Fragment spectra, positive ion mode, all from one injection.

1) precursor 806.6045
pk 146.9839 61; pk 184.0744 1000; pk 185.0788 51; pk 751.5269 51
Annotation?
Tentative composition C47H85NO7P+. Retention 10.4 min.
Peak formulas, by exact mass: 184.0744 = C5H15NO4P+; 146.9839 = C4H4O4P+

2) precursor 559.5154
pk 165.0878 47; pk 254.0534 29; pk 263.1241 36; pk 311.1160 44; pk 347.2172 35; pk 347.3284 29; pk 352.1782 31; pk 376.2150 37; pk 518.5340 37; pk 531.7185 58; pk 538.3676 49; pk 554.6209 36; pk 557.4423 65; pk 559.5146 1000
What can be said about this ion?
Composition C34H68N2NaO2+; not identified further. Another ion of the same compound would help confirm this. Retention 10.0 min.

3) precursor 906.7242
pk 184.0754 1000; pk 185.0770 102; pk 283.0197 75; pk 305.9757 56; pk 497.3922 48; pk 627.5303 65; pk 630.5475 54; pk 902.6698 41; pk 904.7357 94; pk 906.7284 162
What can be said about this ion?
C54H101NO7P+; most likely C54H100NO7P as [M+H]+. No structure assigned. Likely class: Glycerophospholipids. (p = 0.87). Retention 10.0 min.
Peak formulas, by exact mass: 906.7284 = C54H101NO7P+ (precursor); 630.5475 = C40H72NO4+

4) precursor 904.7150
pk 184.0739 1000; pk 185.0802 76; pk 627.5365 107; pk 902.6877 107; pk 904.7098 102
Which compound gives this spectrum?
C54H99NO7P+; most likely C54H98NO7P as [M+H]+. No structure assigned. Likely class: Glycerophospholipids. (p = 0.86). Retention 9.7 min.
Peak formulas, by exact mass: 904.7098 = C54H99NO7P+ (precursor); 627.5365 = C41H71O4+; 184.0739 = C5H15NO4P+

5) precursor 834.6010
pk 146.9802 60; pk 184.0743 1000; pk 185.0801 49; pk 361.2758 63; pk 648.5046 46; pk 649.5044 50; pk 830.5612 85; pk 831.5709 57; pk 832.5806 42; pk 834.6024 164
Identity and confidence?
C48H85NO8P+; most likely C48H84NO8P as [M+H]+. No structure assigned. Likely class: Glycerophospholipids. (p = 0.95). Retention 10.3 min.
Peak formulas, by exact mass: 834.6024 = C48H85NO8P+ (precursor); 648.5046 = C35H71NO7P+; 361.2758 = C23H37O3+; 184.0743 = C5H15NO4P+

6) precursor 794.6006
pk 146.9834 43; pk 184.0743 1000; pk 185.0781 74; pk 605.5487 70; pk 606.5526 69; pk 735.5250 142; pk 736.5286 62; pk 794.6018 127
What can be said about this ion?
A weak lead: PC O-38:5, C46H84NO7P, [M+H]+. This scan alone may not settle the call. (p = 0.69). Retention 10.1 min.
Peak formulas, by exact mass: 794.6018 = C46H85NO7P+ (precursor); 184.0743 = C5H15NO4P+; 146.9834 = C4H4O4P+

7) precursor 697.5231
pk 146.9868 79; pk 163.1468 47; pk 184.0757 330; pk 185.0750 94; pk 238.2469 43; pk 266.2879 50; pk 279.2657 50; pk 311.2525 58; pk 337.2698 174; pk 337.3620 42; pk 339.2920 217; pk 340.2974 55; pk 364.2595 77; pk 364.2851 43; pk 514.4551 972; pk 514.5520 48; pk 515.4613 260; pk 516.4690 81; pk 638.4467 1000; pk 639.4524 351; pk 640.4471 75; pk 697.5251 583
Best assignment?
Composition C37H75N2NaO6P+; not identified further. (p = 0.95). Retention 10.1 min.
Peak formulas, by exact mass: 697.5251 = C37H75N2NaO6P+ (precursor); 337.3620 = C22H45N2+; 279.2657 = C17H36NaO+; 266.2879 = C18H36N+

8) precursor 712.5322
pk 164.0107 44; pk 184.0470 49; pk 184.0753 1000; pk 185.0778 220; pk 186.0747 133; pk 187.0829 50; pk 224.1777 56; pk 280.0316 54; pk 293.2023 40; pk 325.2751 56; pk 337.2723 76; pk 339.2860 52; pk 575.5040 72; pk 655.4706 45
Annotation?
Tentative composition C40H75NO7P+. This scan alone may not settle the call. (p = 0.64). Retention 10.4 min.
Peak formulas, by exact mass: 655.4706 = C37H68O7P+ (loss of C3H7N); 575.5040 = C37H67O4+; 337.2723 = C21H37O3+; 325.2751 = C20H37O3+; 164.0107 = C4H7NO4P+

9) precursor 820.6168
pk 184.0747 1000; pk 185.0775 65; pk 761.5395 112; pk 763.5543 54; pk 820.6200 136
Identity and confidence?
C48H87NO7P+; most likely C48H86NO7P as [M+H]+. No structure assigned. This scan alone may not settle the call. (p = 0.88). Retention 9.6 min.

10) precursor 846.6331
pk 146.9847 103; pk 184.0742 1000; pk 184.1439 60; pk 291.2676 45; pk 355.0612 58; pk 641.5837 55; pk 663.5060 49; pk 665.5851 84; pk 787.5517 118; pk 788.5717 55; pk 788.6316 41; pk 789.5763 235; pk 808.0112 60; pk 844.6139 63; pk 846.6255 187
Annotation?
Tentative composition C50H89NO7P+. This scan alone may not settle the call. (p = 0.73). Retention 10.4 min.
Peak formulas, by exact mass: 789.5763 = C47H82O7P+ (loss of C3H7N); 788.6316 = C48H87NO5P+ (loss of C2H2O2); 291.2676 = C20H35O+; 184.0742 = C5H15NO4P+; 146.9847 = C4H4O4P+

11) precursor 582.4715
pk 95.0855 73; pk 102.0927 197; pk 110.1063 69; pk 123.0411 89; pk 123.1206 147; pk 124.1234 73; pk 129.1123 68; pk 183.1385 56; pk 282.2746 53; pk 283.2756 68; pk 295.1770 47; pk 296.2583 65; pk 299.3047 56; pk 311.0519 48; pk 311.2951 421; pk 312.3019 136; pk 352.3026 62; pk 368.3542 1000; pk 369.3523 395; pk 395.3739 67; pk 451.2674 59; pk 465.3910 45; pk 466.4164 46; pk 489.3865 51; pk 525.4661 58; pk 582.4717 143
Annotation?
Composition C34H64NO6+; not identified further. This scan alone may not settle the call. (p = 0.91). Retention 9.8 min.
Peak formulas, by exact mass: 582.4717 = C34H64NO6+ (precursor); 368.3542 = C23H46NO2+; 311.2951 = C20H39O2+; 296.2583 = C18H34NO2+; 183.1385 = C11H19O2+; 102.0927 = C5H12NO+; 95.0855 = C7H11+

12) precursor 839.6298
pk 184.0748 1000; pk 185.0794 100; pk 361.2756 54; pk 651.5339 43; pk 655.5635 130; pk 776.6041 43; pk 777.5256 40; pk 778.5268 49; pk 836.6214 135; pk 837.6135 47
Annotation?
C47H88N2O8P+; most likely C47H84NO8P as [M+NH4]+. No structure assigned. (p = 0.75). Retention 9.7 min.

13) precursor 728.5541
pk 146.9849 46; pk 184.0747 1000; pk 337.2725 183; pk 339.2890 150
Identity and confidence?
Composition C41H79NO7P+; not identified further. Likely class: Glycerophospholipids. This scan alone may not settle the call. (p = 0.97). Retention 10.4 min.
Peak formulas, by exact mass: 339.2890 = C21H39O3+; 337.2725 = C21H37O3+; 146.9849 = C4H4O4P+

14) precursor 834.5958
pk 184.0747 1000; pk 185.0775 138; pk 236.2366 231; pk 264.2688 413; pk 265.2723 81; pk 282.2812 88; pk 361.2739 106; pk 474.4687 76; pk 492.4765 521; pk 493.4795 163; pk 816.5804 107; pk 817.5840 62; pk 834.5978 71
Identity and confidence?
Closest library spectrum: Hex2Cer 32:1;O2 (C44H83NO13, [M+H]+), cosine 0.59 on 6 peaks; too weak to name it. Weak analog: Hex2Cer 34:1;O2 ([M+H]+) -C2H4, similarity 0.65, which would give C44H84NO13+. Retention 9.8 min.

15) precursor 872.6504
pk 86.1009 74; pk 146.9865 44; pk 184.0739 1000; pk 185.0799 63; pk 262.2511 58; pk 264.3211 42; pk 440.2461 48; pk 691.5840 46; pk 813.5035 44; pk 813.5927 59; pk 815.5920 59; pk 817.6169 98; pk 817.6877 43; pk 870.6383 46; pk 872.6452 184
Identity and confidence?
C52H91NO7P+; most likely C52H90NO7P as [M+H]+. No structure assigned. This scan alone may not settle the call. (p = 0.74). Retention 10.4 min.
Peak formulas, by exact mass: 817.6169 = C49H86O7P+ (loss of C3H5N); 815.5920 = C49H84O7P+ (loss of C3H7N); 184.0739 = C5H15NO4P+

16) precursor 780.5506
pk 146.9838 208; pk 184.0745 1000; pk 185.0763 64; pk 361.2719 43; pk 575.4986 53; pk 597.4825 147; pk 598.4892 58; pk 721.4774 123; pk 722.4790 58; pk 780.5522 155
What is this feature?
Tentative composition C42H80NNaO8P+. Likely class: Glycerophospholipids. (p = 0.62). Retention 10.5 min.
Peak formulas, by exact mass: 780.5522 = C42H80NNaO8P+ (precursor); 721.4774 = C39H71NaO8P+ (loss of C3H9N)

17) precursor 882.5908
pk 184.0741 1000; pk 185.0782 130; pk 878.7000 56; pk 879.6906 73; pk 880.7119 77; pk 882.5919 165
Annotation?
Tentative composition C48H85NO11P+. This scan alone may not settle the call. (p = 0.67). Retention 9.9 min.
Peak formulas, by exact mass: 882.5919 = C48H85NO11P+ (precursor); 184.0741 = C5H15NO4P+

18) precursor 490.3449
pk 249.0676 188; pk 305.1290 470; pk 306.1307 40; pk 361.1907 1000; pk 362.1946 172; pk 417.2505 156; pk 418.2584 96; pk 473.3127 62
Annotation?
Tentative composition C29H49NO3P+. (p = 0.52). Retention 9.8 min.
Peak formulas, by exact mass: 361.1907 = C21H30O3P+; 305.1290 = C17H22O3P+; 249.0676 = C13H14O3P+
Candidates for C29H45O3P [M+NH4]+, with the chance of each: 0.24 CC(C)(C)c1ccc(OP(C)(=O)Oc2ccc(C(C)(C)C)cc2C(C)(C)C)c(C(C)(C)C)c1; 0.07 bis(2,4-ditert-butylphenyl) methyl phosphite, COP(Oc1ccc(C(C)(C)C)cc1C(C)(C)C)Oc1ccc(C(C)(C)C)cc1C(C)(C)C; 0.69 none of these

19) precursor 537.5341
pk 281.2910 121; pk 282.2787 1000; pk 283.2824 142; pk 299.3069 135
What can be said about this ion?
[M+H]+ of C34H68N2O2; a weak lead is N-[2-(hexadecanoylamino)ethyl]hexadecanamide, CCCCCCCCCCCCCCCC(=O)NCCNC(=O)CCCCCCCCCCCCCCC or something close to it. Likely class: Fatty Acyls. (p = 0.68). Retention 10.1 min.
Peak formulas, by exact mass: 299.3069 = C18H39N2O+; 282.2787 = C18H36NO+
Candidates for C34H68N2O2 [M+H]+, with the chance of each: 0.68 N-[2-(hexadecanoylamino)ethyl]hexadecanamide, CCCCCCCCCCCCCCCC(=O)NCCNC(=O)CCCCCCCCCCCCCCC; 0.32 none of these

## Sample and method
Species: Homo sapiens
Instrument: maXis
Preparation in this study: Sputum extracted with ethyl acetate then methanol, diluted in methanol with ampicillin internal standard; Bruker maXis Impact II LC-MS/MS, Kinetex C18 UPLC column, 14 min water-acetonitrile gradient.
Clinical group: cystic fibrosis
Extract: ethyl acetate and methanol
Material: sputum
Method: Bruker maXis Impact II, C18 reversed-phase LC-MS/MS
Data set: Longitudinal CF Sputum Samples
